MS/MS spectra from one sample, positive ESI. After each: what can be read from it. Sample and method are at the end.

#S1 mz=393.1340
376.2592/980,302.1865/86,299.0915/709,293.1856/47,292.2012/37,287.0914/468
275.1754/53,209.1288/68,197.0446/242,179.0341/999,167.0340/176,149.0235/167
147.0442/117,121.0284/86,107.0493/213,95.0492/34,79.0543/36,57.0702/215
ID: Tentatively methylphelligrin A, COc1cc2c(c(O)c1Cc1ccccc1O)C(=O)CC(c1ccc(O)cc1)O2 or a related isomer (C23H20O6, [M+H]+). Class: Diarylheptanoids. Elutes at 386 s.
Chance of each structure for C23H20O6 [M+H]+: COc1cc(O)c(Cc2ccccc2O)c(O)c1C(=O)C=Cc1ccc(O)cc1 0.16; Methylphelligrin B, COc1cc(O)c2c(c1Cc1ccccc1O)OC(c1ccc(O)cc1)CC2=O 0.12; methylphelligrin A, COc1cc2c(c(O)c1Cc1ccccc1O)C(=O)CC(c1ccc(O)cc1)O2 0.07; COc1cc(O)c(Cc2ccccc2O)c2c1C(=O)CC(c1ccc(O)cc1)O2 (in silico) 0.04; something else 0.61
Peak assignments: m/z 57.0702 C4H9+; m/z 107.0493 C7H7O+; m/z 121.0284 C7H5O2+; m/z 147.0442 C9H7O2+; m/z 149.0235 C8H5O3+; m/z 167.0340 C8H7O4+; m/z 179.0341 C9H7O4+; m/z 197.0446 C9H9O5+ loss of C14H12O; m/z 287.0914 C16H15O5+ loss of C7H6O; m/z 299.0915 C17H15O5+ loss of C6H6O

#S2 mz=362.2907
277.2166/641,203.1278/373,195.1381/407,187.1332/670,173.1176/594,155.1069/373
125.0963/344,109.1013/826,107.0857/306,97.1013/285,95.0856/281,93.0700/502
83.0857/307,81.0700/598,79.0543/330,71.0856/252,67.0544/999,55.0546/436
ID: Likely formula C19H36O5 ([M+NH4]+, ion C19H40NO5+). Class: Fatty Acyls. Elutes at 387 s.
Peak assignments: m/z 55.0546 C4H7+; m/z 67.0544 C5H7+; m/z 71.0856 C5H11+; m/z 79.0543 C6H7+; m/z 81.0700 C6H9+; m/z 83.0857 C6H11+; m/z 93.0700 C7H9+; m/z 95.0856 C7H11+; m/z 97.1013 C7H13+; m/z 107.0857 C8H11+; m/z 109.1013 C8H13+; m/z 125.0963 C8H13O+; m/z 155.1069 C9H15O2+; m/z 173.1176 C9H17O3+ loss of C10H23NO2; m/z 187.1332 C10H19O3+ loss of C9H21NO2; m/z 195.1381 C12H19O2+ loss of C7H21NO3; m/z 203.1278 C10H19O4+ loss of C9H21NO; m/z 277.2166 C18H29O2+ loss of CH11NO3

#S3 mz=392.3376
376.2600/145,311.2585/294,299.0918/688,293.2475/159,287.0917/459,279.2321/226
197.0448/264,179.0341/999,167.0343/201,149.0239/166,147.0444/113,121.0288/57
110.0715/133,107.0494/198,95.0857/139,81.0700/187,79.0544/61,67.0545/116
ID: Small ions: 110.0715 C5H8N3+, 107.0494 C7H7O+, 95.0857 C7H11+, 81.0700 C6H9+, 79.0544 C6H7+, 67.0545 C5H7+. Elutes at 387 s.

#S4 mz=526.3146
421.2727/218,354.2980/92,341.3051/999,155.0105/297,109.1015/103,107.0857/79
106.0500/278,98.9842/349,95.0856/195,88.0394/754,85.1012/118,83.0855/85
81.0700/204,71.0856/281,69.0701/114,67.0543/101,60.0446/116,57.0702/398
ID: Tentatively the lipid LPS 18:0 (C24H48NO9P, [M+H]+). Elutes at 389 s.
Peak assignments: m/z 57.0702 C4H9+; m/z 60.0446 C2H6NO+; m/z 67.0543 C5H7+; m/z 69.0701 C5H9+; m/z 71.0856 C5H11+; m/z 81.0700 C6H9+; m/z 83.0855 C6H11+; m/z 85.1012 C6H13+; m/z 88.0394 C3H6NO2+; m/z 95.0856 C7H11+; m/z 98.9842 H4O4P+; m/z 106.0500 C3H8NO3+; m/z 107.0857 C8H11+; m/z 109.1015 C8H13+; m/z 155.0105 C3H8O5P+; m/z 341.3051 C21H41O3+ loss of C3H8NO6P; m/z 421.2727 C21H42O6P+ loss of C3H7NO3

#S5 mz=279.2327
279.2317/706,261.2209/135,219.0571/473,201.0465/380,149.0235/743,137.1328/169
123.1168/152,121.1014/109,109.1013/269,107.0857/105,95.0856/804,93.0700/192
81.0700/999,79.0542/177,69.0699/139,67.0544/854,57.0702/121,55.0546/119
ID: Tentatively the lipid FA 18:2;O (C18H32O3, [M+H-H2O]+). Elutes at 389 s.
Peak assignments: m/z 55.0546 C4H7+; m/z 57.0702 C4H9+; m/z 67.0544 C5H7+; m/z 69.0699 C5H9+; m/z 79.0542 C6H7+; m/z 81.0700 C6H9+ loss of C12H22O2; m/z 93.0700 C7H9+ loss of C11H22O2; m/z 95.0856 C7H11+ loss of C11H20O2; m/z 107.0857 C8H11+ loss of C10H20O2; m/z 109.1013 C8H13+ loss of C10H18O2; m/z 121.1014 C9H13+ loss of C9H18O2; m/z 123.1168 C9H15+ loss of C9H16O2; m/z 137.1328 C10H17+ loss of C8H14O2; m/z 261.2209 C18H29O+ loss of H2O; m/z 279.2317 precursor

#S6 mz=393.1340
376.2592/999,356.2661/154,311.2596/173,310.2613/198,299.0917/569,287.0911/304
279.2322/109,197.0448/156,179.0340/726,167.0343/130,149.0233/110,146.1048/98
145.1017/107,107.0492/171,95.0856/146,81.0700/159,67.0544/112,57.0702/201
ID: Likely formula C23H20O6 ([M+H]+, ion C23H21O6+). Class: Diarylheptanoids. Elutes at 390 s.
Chance of each structure for C23H20O6 [M+H]+: COc1cc(O)c(Cc2ccccc2O)c(O)c1C(=O)C=Cc1ccc(O)cc1 0.18; Methylphelligrin B, COc1cc(O)c2c(c1Cc1ccccc1O)OC(c1ccc(O)cc1)CC2=O 0.08; COc1cc(O)c(Cc2ccccc2O)c2c1C(=O)CC(c1ccc(O)cc1)O2 (in silico) 0.04; something else 0.70
Peak assignments: m/z 57.0702 C4H9+; m/z 67.0544 C5H7+; m/z 81.0700 C6H9+; m/z 95.0856 C7H11+; m/z 107.0492 C7H7O+; m/z 145.1017 C11H13+; m/z 149.0233 C8H5O3+; m/z 167.0343 C8H7O4+; m/z 179.0340 C9H7O4+; m/z 197.0448 C9H9O5+ loss of C14H12O; m/z 287.0911 C16H15O5+ loss of C7H6O; m/z 299.0917 C17H15O5+ loss of C6H6O

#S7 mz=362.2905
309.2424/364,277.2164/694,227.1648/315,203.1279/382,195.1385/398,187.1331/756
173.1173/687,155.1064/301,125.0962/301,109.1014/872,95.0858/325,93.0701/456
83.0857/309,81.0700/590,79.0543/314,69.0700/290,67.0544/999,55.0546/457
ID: Likely formula C19H36O5 ([M+NH4]+, ion C19H40NO5+). Class: Fatty Acyls. Elutes at 391 s.
Peak assignments: m/z 55.0546 C4H7+; m/z 67.0544 C5H7+; m/z 69.0700 C5H9+; m/z 79.0543 C6H7+; m/z 81.0700 C6H9+; m/z 83.0857 C6H11+; m/z 93.0701 C7H9+; m/z 95.0858 C7H11+; m/z 109.1014 C8H13+; m/z 125.0962 C8H13O+; m/z 155.1064 C9H15O2+; m/z 173.1173 C9H17O3+ loss of C10H23NO2; m/z 187.1331 C10H19O3+ loss of C9H21NO2; m/z 195.1385 C12H19O2+ loss of C7H21NO3; m/z 203.1279 C10H19O4+ loss of C9H21NO; m/z 277.2164 C18H29O2+ loss of CH11NO3; m/z 309.2424 C19H33O3+ loss of 2 H2O + NH3

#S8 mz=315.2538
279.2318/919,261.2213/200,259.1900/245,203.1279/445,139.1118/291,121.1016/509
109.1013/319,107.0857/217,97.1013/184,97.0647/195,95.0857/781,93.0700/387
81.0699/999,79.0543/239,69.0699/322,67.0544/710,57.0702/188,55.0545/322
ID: Tentatively the lipid FA 18:1;O2 (C18H34O4, [M+H]+). Elutes at 391 s.
Peak assignments: m/z 55.0545 C4H7+; m/z 57.0702 C4H9+; m/z 67.0544 C5H7+; m/z 69.0699 C5H9+; m/z 79.0543 C6H7+; m/z 81.0699 C6H9+; m/z 93.0700 C7H9+; m/z 95.0857 C7H11+; m/z 97.0647 C6H9O+; m/z 97.1013 C7H13+; m/z 107.0857 C8H11+; m/z 109.1013 C8H13+; m/z 121.1016 C9H13+ loss of C9H22O4; m/z 139.1118 C9H15O+ loss of C9H20O3; m/z 203.1279 C10H19O4+ loss of C8H16; m/z 259.1900 C14H27O4+ loss of C4H8; m/z 261.2213 C18H29O+ loss of 3 H2O; m/z 279.2318 C18H31O2+ loss of 2 H2O

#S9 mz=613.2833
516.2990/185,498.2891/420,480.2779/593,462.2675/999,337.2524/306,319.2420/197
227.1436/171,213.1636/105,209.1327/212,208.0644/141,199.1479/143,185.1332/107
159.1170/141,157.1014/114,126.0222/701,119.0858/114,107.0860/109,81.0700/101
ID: Ion formula C26H49N2O10S2+; adduct and structure open. Class: Steroids and steroid derivatives. Elutes at 392 s.
Peak assignments: m/z 81.0700 C6H9+; m/z 107.0860 C8H11+; m/z 119.0858 C9H11+; m/z 126.0222 C2H8NO3S+; m/z 157.1014 C12H13+; m/z 159.1170 C12H15+; m/z 185.1332 C14H17+; m/z 199.1479 C15H19+; m/z 208.0644 C7H14NO4S+; m/z 213.1636 C16H21+; m/z 227.1436 C16H19O+; m/z 516.2990 C26H46NO7S+ loss of H3NO3S

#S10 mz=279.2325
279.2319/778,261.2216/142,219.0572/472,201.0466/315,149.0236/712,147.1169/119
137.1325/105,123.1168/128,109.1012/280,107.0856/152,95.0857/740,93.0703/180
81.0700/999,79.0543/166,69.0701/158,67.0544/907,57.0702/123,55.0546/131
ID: Tentatively the lipid FA 18:2;O (C18H32O3, [M+H-H2O]+). Elutes at 393 s.
Peak assignments: m/z 55.0546 C4H7+; m/z 57.0702 C4H9+; m/z 67.0544 C5H7+; m/z 69.0701 C5H9+; m/z 79.0543 C6H7+; m/z 81.0700 C6H9+ loss of C12H22O2; m/z 93.0703 C7H9+ loss of C11H22O2; m/z 95.0857 C7H11+ loss of C11H20O2; m/z 107.0856 C8H11+ loss of C10H20O2; m/z 109.1012 C8H13+ loss of C10H18O2; m/z 123.1168 C9H15+ loss of C9H16O2; m/z 137.1325 C10H17+ loss of C8H14O2; m/z 147.1169 C11H15+ loss of C7H16O2; m/z 261.2216 C18H29O+ loss of H2O; m/z 279.2319 precursor

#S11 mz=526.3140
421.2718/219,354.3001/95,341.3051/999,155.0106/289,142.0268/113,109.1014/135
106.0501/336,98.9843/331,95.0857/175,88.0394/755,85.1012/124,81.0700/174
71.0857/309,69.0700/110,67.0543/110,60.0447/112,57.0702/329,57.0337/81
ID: Tentatively the lipid LPS 18:0 (C24H48NO9P, [M+H]+). Elutes at 393 s.
Peak assignments: m/z 57.0337 C3H5O+; m/z 57.0702 C4H9+; m/z 60.0447 C2H6NO+; m/z 67.0543 C5H7+; m/z 69.0700 C5H9+; m/z 71.0857 C5H11+; m/z 81.0700 C6H9+; m/z 85.1012 C6H13+; m/z 88.0394 C3H6NO2+; m/z 95.0857 C7H11+; m/z 98.9843 H4O4P+; m/z 106.0501 C3H8NO3+; m/z 109.1014 C8H13+; m/z 142.0268 C2H9NO4P+; m/z 155.0106 C3H8O5P+; m/z 341.3051 C21H41O3+ loss of C3H8NO6P; m/z 354.3001 C21H40NO3+ loss of C3H9O6P; m/z 421.2718 C21H42O6P+ loss of C3H7NO3

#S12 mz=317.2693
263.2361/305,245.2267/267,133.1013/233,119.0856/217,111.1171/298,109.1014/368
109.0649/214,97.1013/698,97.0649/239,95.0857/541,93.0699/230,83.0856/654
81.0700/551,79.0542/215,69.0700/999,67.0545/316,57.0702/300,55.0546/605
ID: Likely 9,10-Dihydroxystearic acid, CCCCCCCCC(O)C(O)CCCCCCCC(=O)O or a close isomer (C18H36O4, [M+H]+). Class: Fatty Acyls. Elutes at 393 s.
Peak assignments: m/z 55.0546 C4H7+; m/z 57.0702 C4H9+; m/z 67.0545 C5H7+; m/z 69.0700 C5H9+; m/z 79.0542 C6H7+; m/z 81.0700 C6H9+; m/z 83.0856 C6H11+; m/z 93.0699 C7H9+; m/z 95.0857 C7H11+; m/z 97.0649 C6H9O+; m/z 97.1013 C7H13+; m/z 109.0649 C7H9O+; m/z 109.1014 C8H13+; m/z 111.1171 C8H15+; m/z 119.0856 C9H11+ loss of C9H26O4; m/z 133.1013 C10H13+ loss of C8H24O4; m/z 245.2267 C18H29+ loss of H8O4; m/z 263.2361 C18H31O+ loss of 3 H2O

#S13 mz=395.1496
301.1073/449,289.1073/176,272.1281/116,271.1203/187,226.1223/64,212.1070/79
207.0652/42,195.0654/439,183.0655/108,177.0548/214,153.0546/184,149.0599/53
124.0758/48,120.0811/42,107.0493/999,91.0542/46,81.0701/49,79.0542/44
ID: [M+H]+ of C23H22O6; best candidate, uncertain: COc1cc(O)c(Cc2ccccc2O)c(O)c1C(=O)CCc1ccc(O)cc1. Class: Diarylheptanoids. Elutes at 394 s.
Chance of each structure for C23H22O6 [M+H]+: COc1cc(O)c(Cc2ccccc2O)c(O)c1C(=O)CCc1ccc(O)cc1 0.59; something else 0.41
Peak assignments: m/z 79.0542 C6H7+; m/z 81.0701 C6H9+; m/z 91.0542 C7H7+; m/z 107.0493 C7H7O+; m/z 149.0599 C9H9O2+; m/z 153.0546 C8H9O3+; m/z 177.0548 C10H9O3+; m/z 183.0655 C9H11O4+; m/z 195.0654 C10H11O4+; m/z 207.0652 C11H11O4+ loss of C12H12O2; m/z 289.1073 C16H17O5+ loss of C7H6O; m/z 301.1073 C17H17O5+ loss of C6H6O

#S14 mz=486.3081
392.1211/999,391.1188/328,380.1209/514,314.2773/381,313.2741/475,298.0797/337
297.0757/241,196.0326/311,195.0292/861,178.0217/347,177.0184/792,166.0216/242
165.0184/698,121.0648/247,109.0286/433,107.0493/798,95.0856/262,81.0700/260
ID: Likely formula C25H40O8 ([M+NH4]+, ion C25H44NO8+). This scan alone may not settle the call. Elutes at 394 s.
Peak assignments: m/z 81.0700 C6H9+; m/z 95.0856 C7H11+; m/z 107.0493 C7H7O+; m/z 109.0286 C6H5O2+; m/z 121.0648 C8H9O+; m/z 165.0184 C8H5O4+; m/z 177.0184 C9H5O4+; m/z 195.0292 C9H7O5+; m/z 313.2741 C19H37O3+ loss of C6H7NO5

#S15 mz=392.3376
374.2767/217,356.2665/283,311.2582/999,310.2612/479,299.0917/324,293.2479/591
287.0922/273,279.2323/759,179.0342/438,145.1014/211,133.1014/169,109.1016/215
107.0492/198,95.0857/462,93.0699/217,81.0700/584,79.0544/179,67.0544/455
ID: Ranked ion formulas (unconfirmed): C21H46NO5+ 0.35. Small ions: 145.1014 C11H13+, 133.1014 C10H13+, 109.1016 C8H13+, 107.0492 C7H7O+, 95.0857 C7H11+, 93.0699 C7H9+, 81.0700 C6H9+, 79.0544 C6H7+, 67.0544 C5H7+. Elutes at 395 s.

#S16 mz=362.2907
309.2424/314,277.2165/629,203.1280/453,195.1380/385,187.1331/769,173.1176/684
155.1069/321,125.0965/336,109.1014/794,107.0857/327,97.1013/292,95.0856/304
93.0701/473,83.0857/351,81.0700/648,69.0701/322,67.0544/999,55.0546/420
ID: Likely formula C19H36O5 ([M+NH4]+, ion C19H40NO5+). Class: Fatty Acyls. Elutes at 395 s.
Peak assignments: m/z 55.0546 C4H7+; m/z 67.0544 C5H7+; m/z 69.0701 C5H9+; m/z 81.0700 C6H9+; m/z 83.0857 C6H11+; m/z 93.0701 C7H9+; m/z 95.0856 C7H11+; m/z 97.1013 C7H13+; m/z 107.0857 C8H11+; m/z 109.1014 C8H13+; m/z 125.0965 C8H13O+; m/z 155.1069 C9H15O2+; m/z 173.1176 C9H17O3+ loss of C10H23NO2; m/z 187.1331 C10H19O3+ loss of C9H21NO2; m/z 195.1380 C12H19O2+ loss of C7H21NO3; m/z 203.1280 C10H19O4+ loss of C9H21NO; m/z 277.2165 C18H29O2+ loss of CH11NO3; m/z 309.2424 C19H33O3+ loss of 2 H2O + NH3

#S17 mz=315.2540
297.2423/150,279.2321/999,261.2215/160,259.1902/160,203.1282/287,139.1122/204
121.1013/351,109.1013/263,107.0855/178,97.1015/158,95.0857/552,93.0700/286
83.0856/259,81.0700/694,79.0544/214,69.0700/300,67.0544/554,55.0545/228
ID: Tentatively the lipid FA 18:1;O2 (C18H34O4, [M+H]+). Elutes at 395 s.
Peak assignments: m/z 55.0545 C4H7+; m/z 67.0544 C5H7+; m/z 69.0700 C5H9+; m/z 79.0544 C6H7+; m/z 81.0700 C6H9+; m/z 83.0856 C6H11+; m/z 93.0700 C7H9+; m/z 95.0857 C7H11+; m/z 97.1015 C7H13+; m/z 107.0855 C8H11+; m/z 109.1013 C8H13+; m/z 121.1013 C9H13+ loss of C9H22O4; m/z 139.1122 C9H15O+ loss of C9H20O3; m/z 203.1282 C10H19O4+ loss of C8H16; m/z 259.1902 C14H27O4+ loss of C4H8; m/z 261.2215 C18H29O+ loss of 3 H2O; m/z 279.2321 C18H31O2+ loss of 2 H2O; m/z 297.2423 C18H33O3+ loss of H2O

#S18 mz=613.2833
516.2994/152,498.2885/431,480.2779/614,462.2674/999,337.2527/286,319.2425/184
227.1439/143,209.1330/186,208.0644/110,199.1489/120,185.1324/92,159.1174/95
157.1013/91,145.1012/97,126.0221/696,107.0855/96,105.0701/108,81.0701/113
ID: Tentatively 3-Sulfocholyltaurine, CC(CCC(=O)NCCS(=O)(=O)O)C1CCC2C3C(O)CC4CC(OS(=O)(=O)O)CCC4(C)C3CC(O)C12C or a related isomer (C26H45NO10S2, [M+NH4]+). Class: Steroids and steroid derivatives. Elutes at 396 s.
Chance of each structure for C26H45NO10S2 [M+NH4]+: 3-Sulfocholyltaurine, CC(CCC(=O)NCCS(=O)(=O)O)C1CCC2C3C(O)CC4CC(OS(=O)(=O)O)CCC4(C)C3CC(O)C12C 0.26; CC(CCC(=O)NCCS(=O)(=O)O)C1CCC2C3C(OS(=O)(=O)O)CC4CC(O)CCC4(C)C3CC(O)C12C 0.16; something else 0.58
Peak assignments: m/z 81.0701 C6H9+; m/z 105.0701 C8H9+; m/z 107.0855 C8H11+; m/z 126.0221 C2H8NO3S+; m/z 145.1012 C11H13+; m/z 157.1013 C12H13+; m/z 159.1174 C12H15+; m/z 185.1324 C14H17+; m/z 199.1489 C15H19+; m/z 208.0644 C7H14NO4S+; m/z 227.1439 C16H19O+; m/z 516.2994 C26H46NO7S+ loss of H3NO3S

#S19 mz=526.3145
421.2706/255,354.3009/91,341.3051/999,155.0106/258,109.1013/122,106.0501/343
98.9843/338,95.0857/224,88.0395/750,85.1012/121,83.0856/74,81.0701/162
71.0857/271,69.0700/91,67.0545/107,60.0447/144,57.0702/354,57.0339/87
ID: Tentatively the lipid LPS 18:0 (C24H48NO9P, [M+H]+). Elutes at 397 s.
Peak assignments: m/z 57.0339 C3H5O+; m/z 57.0702 C4H9+; m/z 60.0447 C2H6NO+; m/z 67.0545 C5H7+; m/z 69.0700 C5H9+; m/z 71.0857 C5H11+; m/z 81.0701 C6H9+; m/z 83.0856 C6H11+; m/z 85.1012 C6H13+; m/z 88.0395 C3H6NO2+; m/z 95.0857 C7H11+; m/z 98.9843 H4O4P+; m/z 106.0501 C3H8NO3+; m/z 109.1013 C8H13+; m/z 155.0106 C3H8O5P+; m/z 341.3051 C21H41O3+ loss of C3H8NO6P; m/z 354.3009 C21H40NO3+ loss of C3H9O6P; m/z 421.2706 C21H42O6P+ loss of C3H7NO3

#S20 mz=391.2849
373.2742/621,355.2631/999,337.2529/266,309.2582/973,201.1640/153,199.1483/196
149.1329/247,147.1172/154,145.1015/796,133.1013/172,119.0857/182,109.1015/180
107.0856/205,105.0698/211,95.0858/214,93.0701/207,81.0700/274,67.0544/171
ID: Likely formula C24H38O4 ([M+H]+, ion C24H39O4+). Class: Steroids and steroid derivatives. Elutes at 397 s.
Chance of each structure for C24H38O4 [M+H]+: Apocholic acid, CC(CCC(=O)O)C1CCC2=C3CCC4CC(O)CCC4(C)C3CC(O)C21C 0.30; CC(CCC(=O)O)C1CCC2C3CCC4CCCCC4(C)C3C(=O)C(O)C12C 0.08; 3beta-Hydroxy-11-oxo-5beta-cholan-24-oic Acid, CC(CCC(=O)O)C1CCC2C3CCC4CC(O)CCC4(C)C3C(=O)CC12C 0.06; 3a,7k-chenodeoxy-cholic-acid, CC(CCC(=O)O)C1CCC2C3C(=O)CC4CC(O)CCC4(C)C3CCC12C 0.04; something else 0.52
Peak assignments: m/z 67.0544 C5H7+; m/z 81.0700 C6H9+; m/z 93.0701 C7H9+; m/z 95.0858 C7H11+; m/z 105.0698 C8H9+; m/z 107.0856 C8H11+; m/z 109.1015 C8H13+; m/z 119.0857 C9H11+; m/z 133.1013 C10H13+; m/z 145.1015 C11H13+; m/z 147.1172 C11H15+; m/z 149.1329 C11H17+; m/z 199.1483 C15H19+ loss of C9H20O4; m/z 201.1640 C15H21+ loss of C9H18O4; m/z 309.2582 C23H33+ loss of CH6O4; m/z 337.2529 C24H33O+ loss of 3 H2O; m/z 355.2631 C24H35O2+ loss of 2 H2O; m/z 373.2742 C24H37O3+ loss of H2O

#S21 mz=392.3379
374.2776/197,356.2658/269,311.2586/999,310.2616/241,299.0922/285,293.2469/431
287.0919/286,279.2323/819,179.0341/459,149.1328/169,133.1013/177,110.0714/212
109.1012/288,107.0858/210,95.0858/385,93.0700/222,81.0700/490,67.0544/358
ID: Ranked ion formulas (unconfirmed): C21H46NO5+ 0.40. Small ions: 149.1328 C11H17+, 133.1013 C10H13+, 110.0714 C5H8N3+, 109.1012 C8H13+, 107.0858 C8H11+, 95.0858 C7H11+, 93.0700 C7H9+, 81.0700 C6H9+, 67.0544 C5H7+. Possible markers: 110.0714 (histidine immonium). Elutes at 398 s.

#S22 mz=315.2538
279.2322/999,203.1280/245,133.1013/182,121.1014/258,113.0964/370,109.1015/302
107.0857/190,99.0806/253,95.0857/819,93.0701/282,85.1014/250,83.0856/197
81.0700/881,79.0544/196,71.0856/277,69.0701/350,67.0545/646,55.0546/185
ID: Likely formula C18H34O4 ([M+H]+, ion C18H35O4+). Class: Fatty Acyls. Elutes at 399 s.
Peak assignments: m/z 55.0546 C4H7+; m/z 67.0545 C5H7+; m/z 69.0701 C5H9+; m/z 71.0856 C5H11+; m/z 79.0544 C6H7+; m/z 81.0700 C6H9+; m/z 83.0856 C6H11+; m/z 85.1014 C6H13+; m/z 93.0701 C7H9+; m/z 95.0857 C7H11+; m/z 99.0806 C6H11O+; m/z 107.0857 C8H11+; m/z 109.1015 C8H13+; m/z 113.0964 C7H13O+; m/z 121.1014 C9H13+ loss of C9H22O4; m/z 133.1013 C10H13+ loss of C8H22O4; m/z 203.1280 C10H19O4+ loss of C8H16; m/z 279.2322 C18H31O2+ loss of 2 H2O

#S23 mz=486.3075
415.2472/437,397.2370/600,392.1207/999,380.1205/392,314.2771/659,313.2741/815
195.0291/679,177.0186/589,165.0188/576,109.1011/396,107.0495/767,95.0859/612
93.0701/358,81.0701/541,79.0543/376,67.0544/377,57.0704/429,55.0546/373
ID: Likely formula C25H40O8 ([M+NH4]+, ion C25H44NO8+). This scan alone may not settle the call. Elutes at 399 s.
Peak assignments: m/z 55.0546 C4H7+; m/z 57.0704 C4H9+; m/z 67.0544 C5H7+; m/z 79.0543 C6H7+; m/z 81.0701 C6H9+; m/z 93.0701 C7H9+; m/z 95.0859 C7H11+; m/z 107.0495 C7H7O+; m/z 109.1011 C8H13+; m/z 165.0188 C8H5O4+; m/z 177.0186 C9H5O4+; m/z 195.0291 C9H7O5+; m/z 313.2741 C19H37O3+ loss of C6H7NO5; m/z 397.2370 C25H33O4+ loss of H11NO4; m/z 415.2472 C25H35O5+ loss of H9NO3

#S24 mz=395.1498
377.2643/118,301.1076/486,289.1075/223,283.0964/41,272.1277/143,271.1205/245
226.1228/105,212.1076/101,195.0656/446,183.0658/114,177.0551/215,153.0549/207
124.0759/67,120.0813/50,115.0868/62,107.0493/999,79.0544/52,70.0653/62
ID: [M+H]+ of C23H22O6; best candidate, uncertain: COc1cc(O)c(Cc2ccccc2O)c(O)c1C(=O)CCc1ccc(O)cc1. Class: Diarylheptanoids. Elutes at 400 s.
Chance of each structure for C23H22O6 [M+H]+: COc1cc(O)c(Cc2ccccc2O)c(O)c1C(=O)CCc1ccc(O)cc1 0.59; something else 0.41
Peak assignments: m/z 79.0544 C6H7+; m/z 107.0493 C7H7O+; m/z 153.0549 C8H9O3+; m/z 177.0551 C10H9O3+; m/z 183.0658 C9H11O4+; m/z 195.0656 C10H11O4+; m/z 283.0964 C17H15O4+ loss of C6H8O2; m/z 289.1075 C16H17O5+ loss of C7H6O; m/z 301.1076 C17H17O5+ loss of C6H6O

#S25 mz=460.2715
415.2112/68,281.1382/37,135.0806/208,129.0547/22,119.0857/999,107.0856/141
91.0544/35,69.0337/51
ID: Best ion formula, uncertain: C26H38NO6+. This scan alone may not settle the call. Elutes at 400 s.
Peak assignments: m/z 69.0337 C4H5O+; m/z 107.0856 C8H11+; m/z 119.0857 C9H11+; m/z 135.0806 C9H11O+; m/z 415.2112 C24H31O6+ loss of C2H7N

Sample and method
Organism: Mus musculus
Instrument: Q Exactive
Data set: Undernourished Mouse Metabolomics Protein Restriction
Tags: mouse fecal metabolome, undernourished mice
